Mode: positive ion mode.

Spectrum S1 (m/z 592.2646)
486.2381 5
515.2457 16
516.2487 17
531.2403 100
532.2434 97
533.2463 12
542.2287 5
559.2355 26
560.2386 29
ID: Neutral losses: CH4O to 560.2386, C2H4O2 to 532.2434. No formula scored well. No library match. It comes off at 33.0 min.

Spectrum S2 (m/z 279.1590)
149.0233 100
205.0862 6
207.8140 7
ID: Tentatively Dibutyl phthalate, CCCCOC(=O)c1ccccc1C(=O)OCCCC or a related isomer (C16H22O4, [M+H]+). Likely class: Benzene and substituted derivatives. A better scan would help confirm this. It comes off at 43.4 min.
Candidates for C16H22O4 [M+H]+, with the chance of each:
- Dibutyl phthalate, CCCCOC(=O)c1ccccc1C(=O)OCCCC, p=35%
- Butyl isobutyl phthalate, CCCCOC(=O)c1ccccc1C(=O)OCC(C)C, p=7%
- Diisobutyl phthalate, CC(C)COC(=O)c1ccccc1C(=O)OCC(C)C, p=5%
- Octyl hydrogen phthalate, CCCCCCCCOC(=O)c1ccccc1C(=O)O, p=4%
- not listed, p=49%

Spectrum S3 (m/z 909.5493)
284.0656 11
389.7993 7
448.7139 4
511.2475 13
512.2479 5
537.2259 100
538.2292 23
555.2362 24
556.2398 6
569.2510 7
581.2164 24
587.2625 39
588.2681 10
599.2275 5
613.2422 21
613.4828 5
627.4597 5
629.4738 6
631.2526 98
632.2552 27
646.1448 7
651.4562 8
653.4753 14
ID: Fragment formulas: 631.2526 C35H36N4NaO6+, 587.2625 C34H36N4NaO4+. Tentative composition C55H74N4NaO6+. It comes off at 35.1 min.

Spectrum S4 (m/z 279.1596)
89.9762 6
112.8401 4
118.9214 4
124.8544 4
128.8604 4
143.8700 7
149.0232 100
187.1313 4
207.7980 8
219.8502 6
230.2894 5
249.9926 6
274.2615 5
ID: C16H23O4+; most likely C16H22O4 as [M+H]+. No structure assigned. Likely class: Benzene and substituted derivatives. It comes off at 40.3 min.
Candidates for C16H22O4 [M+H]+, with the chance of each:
- Diisobutyl phthalate, CC(C)COC(=O)c1ccccc1C(=O)OCC(C)C, p=14%
- Dibutyl phthalate, CCCCOC(=O)c1ccccc1C(=O)OCCCC, p=6%
- Octyl hydrogen phthalate, CCCCCCCCOC(=O)c1ccccc1C(=O)O, p=5%
- not listed, p=75%

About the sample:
Organism listed for the study: Actinobacteria
Study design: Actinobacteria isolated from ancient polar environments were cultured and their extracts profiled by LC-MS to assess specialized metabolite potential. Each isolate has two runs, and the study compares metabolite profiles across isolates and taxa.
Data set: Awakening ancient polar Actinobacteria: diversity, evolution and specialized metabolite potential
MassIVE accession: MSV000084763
